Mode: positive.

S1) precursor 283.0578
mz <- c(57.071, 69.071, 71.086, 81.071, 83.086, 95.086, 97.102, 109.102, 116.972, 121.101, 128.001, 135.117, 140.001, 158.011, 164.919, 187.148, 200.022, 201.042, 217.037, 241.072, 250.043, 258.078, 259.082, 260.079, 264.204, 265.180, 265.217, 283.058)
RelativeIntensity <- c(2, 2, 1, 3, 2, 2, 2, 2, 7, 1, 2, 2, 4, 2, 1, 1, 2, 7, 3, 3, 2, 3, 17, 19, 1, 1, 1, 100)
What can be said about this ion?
Reads as metal adduct ion. (p = 0.62). Observed at 2312 s.

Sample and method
Sample origin: Aspergillus nidulans
Instrument: Q Exactive
Preparation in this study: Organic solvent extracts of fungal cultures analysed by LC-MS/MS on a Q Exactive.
Genotype: rpdA knockdown
Strain: FGSC A4
Extract: organic solvent extract
Title: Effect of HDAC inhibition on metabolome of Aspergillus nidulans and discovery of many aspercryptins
Tags: HDAC inhibition, natural products, Secondary Metabolites, aspercryptin, fellutamide
